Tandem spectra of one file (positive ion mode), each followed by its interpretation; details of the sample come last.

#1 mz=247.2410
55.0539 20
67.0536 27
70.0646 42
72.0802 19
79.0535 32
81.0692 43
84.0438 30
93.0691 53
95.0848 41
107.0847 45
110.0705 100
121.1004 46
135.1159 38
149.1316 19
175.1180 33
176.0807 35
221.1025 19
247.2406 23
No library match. No confident formula. Low-mass fragments fit 149.1316 C11H17+, 135.1159 C10H15+, 121.1004 C9H13+, 107.0847 C8H11+, 95.0848 C7H11+, 93.0691 C7H9+, 81.0692 C6H9+, 79.0535 C6H7+, 67.0536 C5H7+, 55.0539 C4H7+. Eluted at 2.2 min.

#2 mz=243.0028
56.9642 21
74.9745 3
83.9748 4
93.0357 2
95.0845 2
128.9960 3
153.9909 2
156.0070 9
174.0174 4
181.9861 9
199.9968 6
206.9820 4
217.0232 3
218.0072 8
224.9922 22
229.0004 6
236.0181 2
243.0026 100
Probably not a sample metabolite as such: calcium adduct ion, CaC5H7N4O5+. Eluted at 2.2 min.

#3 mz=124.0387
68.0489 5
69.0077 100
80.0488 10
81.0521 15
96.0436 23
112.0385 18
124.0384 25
Ion C6H6NO2+, likely [M+H]+ of C6H5NO2; structure open. Some main peaks are unassigned, so the spectrum may be mixed. Eluted at 2.2 min.

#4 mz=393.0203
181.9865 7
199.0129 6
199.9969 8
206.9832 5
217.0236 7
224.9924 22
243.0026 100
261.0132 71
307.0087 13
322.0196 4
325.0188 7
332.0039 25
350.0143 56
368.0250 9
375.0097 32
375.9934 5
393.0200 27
Reads as metal adduct ion. Eluted at 2.2 min.

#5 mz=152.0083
69.0077 50 C2HN2O+ (C3HNO2 lost)
96.0184 100 C3H2N3O+ (C2O2 lost)
124.0132 13 C4H2N3O2+ (CO lost)
152.0082 11 precursor
Ion C5H2N3O3+, likely [M+H]+ of C5HN3O3; structure open. Eluted at 2.2 min.

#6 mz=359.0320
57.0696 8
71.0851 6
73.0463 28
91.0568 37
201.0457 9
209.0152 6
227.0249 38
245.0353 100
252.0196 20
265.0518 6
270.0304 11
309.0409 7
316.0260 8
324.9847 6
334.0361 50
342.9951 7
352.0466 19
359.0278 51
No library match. No confident formula. Low-mass fragments fit 71.0851 C5H11+, 57.0696 C4H9+. Eluted at 2.2 min.

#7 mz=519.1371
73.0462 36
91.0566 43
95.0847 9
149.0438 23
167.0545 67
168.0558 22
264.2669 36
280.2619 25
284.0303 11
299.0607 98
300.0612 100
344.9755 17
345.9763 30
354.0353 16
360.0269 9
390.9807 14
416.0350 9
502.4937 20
Reads as siloxane background ion. A better scan would help confirm this. Eluted at 2.2 min.

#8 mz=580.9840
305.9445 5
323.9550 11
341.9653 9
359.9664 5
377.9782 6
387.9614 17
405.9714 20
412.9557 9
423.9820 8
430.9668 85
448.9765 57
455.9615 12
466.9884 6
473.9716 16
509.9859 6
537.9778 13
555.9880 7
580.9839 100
Reads as inorganic or metal-containing ion. Eluted at 2.2 min.

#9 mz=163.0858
55.0538 14 C4H7+ (C5H4N2O lost)
56.9644 29
69.0330 13 C4H5O+ (C5H6N2 lost)
79.0536 26 C6H7+ (C3H4N2O lost)
80.0489 74 C5H6N+ (C4H5NO lost)
83.0121 26
84.9591 90
91.0538 13 C7H7+ (C2H4N2O lost)
93.0693 19 C7H9+ (C2H2N2O lost)
95.0485 31 C6H7O+ (C3H4N2 lost)
107.0485 14 C7H7O+ (C2H4N2 lost)
107.0849 17 C8H11+ (CN2O lost)
118.0644 12 C8H8N+ (CH3NO lost)
133.0279 17
135.0434 22
135.0548 13 C7H7N2O+ (C2H4 lost)
149.0444 19
163.0861 100 precursor
Tentative composition C9H11N2O+. A better scan would help confirm this. Eluted at 2.2 min.
Chance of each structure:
- demethylcotinine, O=C1CCC(c2cccnc2)N1 as [M+H]+ 0.45
- 4-amino-4-pyridin-3-ylbutanoic acid, NC(CCC(=O)O)c1cccnc1 as [M+H-H2O]+ 0.05
- other 0.50

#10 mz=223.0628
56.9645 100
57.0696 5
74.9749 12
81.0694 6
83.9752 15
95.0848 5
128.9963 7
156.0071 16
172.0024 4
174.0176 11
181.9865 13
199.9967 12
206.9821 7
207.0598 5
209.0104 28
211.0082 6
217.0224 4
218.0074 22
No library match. No confident formula. Low-mass fragments fit 81.0694 C6H9+, 57.0696 C4H9+. Eluted at 2.3 min.

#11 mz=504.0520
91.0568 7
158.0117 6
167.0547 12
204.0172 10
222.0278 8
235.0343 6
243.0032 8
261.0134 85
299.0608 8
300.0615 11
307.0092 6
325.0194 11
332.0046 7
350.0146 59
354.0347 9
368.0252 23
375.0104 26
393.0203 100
Reads as siloxane background ion. A better scan would help confirm this. Eluted at 2.3 min.

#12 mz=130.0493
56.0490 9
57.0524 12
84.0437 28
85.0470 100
The ion is C5H8NO3+. Some main peaks are unassigned, so the spectrum may be mixed. Eluted at 2.3 min.

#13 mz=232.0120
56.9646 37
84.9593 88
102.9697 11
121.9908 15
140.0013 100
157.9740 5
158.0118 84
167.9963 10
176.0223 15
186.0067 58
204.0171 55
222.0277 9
Probably not a sample metabolite as such: calcium adduct ion, CaC6H10NO6+. Eluted at 2.3 min.

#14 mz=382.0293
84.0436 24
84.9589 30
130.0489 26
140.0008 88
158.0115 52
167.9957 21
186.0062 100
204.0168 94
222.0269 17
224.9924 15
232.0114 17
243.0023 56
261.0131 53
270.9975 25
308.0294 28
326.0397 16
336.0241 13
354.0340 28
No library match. No confident formula. Precursor loses CO to 354.0340. Low-mass fragments fit 130.0489 C5H8NO3+, 84.0436 C4H6NO+. Eluted at 2.3 min.

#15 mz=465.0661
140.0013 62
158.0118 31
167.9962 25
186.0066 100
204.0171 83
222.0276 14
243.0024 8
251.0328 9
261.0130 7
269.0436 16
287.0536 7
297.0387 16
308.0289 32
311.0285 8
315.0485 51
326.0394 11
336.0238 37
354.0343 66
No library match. No confident formula. Precursor loses C5H7NO3 to 336.0238. Eluted at 2.3 min.

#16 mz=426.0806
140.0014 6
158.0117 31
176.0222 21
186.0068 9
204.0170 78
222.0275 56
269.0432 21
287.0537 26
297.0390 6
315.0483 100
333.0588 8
Reads as metal adduct ion. Eluted at 2.3 min.

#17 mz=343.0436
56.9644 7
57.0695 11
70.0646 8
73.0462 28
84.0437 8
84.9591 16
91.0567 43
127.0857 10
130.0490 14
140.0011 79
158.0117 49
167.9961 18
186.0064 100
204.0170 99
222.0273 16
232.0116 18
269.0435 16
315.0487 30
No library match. No confident formula. Precursor loses CO to 315.0487, C2H2O3 to 269.0435. Low-mass fragments fit 130.0490 C5H8NO3+, 127.0857 C6H11N2O+, 84.0437 C4H6NO+, 70.0646 C4H8N+, 57.0695 C4H9+. Eluted at 2.3 min.

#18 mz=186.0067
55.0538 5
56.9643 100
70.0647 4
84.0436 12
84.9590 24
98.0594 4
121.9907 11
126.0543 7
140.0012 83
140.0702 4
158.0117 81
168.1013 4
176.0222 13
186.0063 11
Probably not a sample metabolite as such: calcium adduct ion, CaC5H8NO4+. Eluted at 2.3 min.

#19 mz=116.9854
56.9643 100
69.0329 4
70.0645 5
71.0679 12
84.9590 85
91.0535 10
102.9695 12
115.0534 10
Reads as inorganic or metal-containing ion. Eluted at 2.3 min.

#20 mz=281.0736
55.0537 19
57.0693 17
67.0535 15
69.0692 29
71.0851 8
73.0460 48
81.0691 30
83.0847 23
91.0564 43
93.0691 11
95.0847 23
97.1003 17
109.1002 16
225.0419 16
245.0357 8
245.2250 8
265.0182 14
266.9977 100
Reads as siloxane background ion. Eluted at 2.3 min.

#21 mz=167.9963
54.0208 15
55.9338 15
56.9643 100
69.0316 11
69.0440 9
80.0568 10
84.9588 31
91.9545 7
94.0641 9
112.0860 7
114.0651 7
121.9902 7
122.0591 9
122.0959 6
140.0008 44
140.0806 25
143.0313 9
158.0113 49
Probably not a sample metabolite as such: calcium adduct ion, CaC5H6NO3+. Eluted at 2.3 min.

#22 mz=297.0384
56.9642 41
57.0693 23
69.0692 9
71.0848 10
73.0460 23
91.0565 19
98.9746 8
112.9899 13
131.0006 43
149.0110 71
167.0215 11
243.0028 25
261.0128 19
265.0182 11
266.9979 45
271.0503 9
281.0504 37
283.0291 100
Probably not a sample metabolite as such: calcium adduct ion, CaC10H13N2O6+. A better scan would help confirm this. Eluted at 2.3 min.

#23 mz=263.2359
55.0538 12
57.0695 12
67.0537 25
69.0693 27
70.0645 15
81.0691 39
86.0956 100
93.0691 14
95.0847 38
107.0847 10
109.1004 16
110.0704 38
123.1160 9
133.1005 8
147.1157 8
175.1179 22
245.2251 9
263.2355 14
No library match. No confident formula. Low-mass fragments fit 147.1157 C11H15+, 133.1005 C10H13+, 123.1160 C9H15+, 109.1004 C8H13+, 107.0847 C8H11+, 95.0847 C7H11+, 93.0691 C7H9+, 81.0691 C6H9+, 69.0693 C5H9+, 67.0537 C5H7+, 57.0695 C4H9+, 55.0538 C4H7+. Eluted at 2.3 min.

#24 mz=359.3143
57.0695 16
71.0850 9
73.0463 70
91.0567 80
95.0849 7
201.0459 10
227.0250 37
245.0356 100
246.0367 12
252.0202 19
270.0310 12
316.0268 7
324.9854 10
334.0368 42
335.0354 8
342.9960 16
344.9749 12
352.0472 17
The ion is C21H43O4+. Some main peaks are unassigned, so the spectrum may be mixed. Eluted at 2.3 min.

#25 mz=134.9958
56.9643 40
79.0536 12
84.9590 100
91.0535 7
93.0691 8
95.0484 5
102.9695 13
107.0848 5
Probably not a sample metabolite as such: calcium adduct ion, CaC2H7O4+. Eluted at 2.3 min.

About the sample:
Sample origin: Homo sapiens
Instrument: Orbitrap Fusion Lumos
Material: plasma (NIST RM 8231 suite)
Group: suite 3 material B
Method: C18 HSS T3, positive mode
Extract: cold ethanol protein precipitation
Dataset: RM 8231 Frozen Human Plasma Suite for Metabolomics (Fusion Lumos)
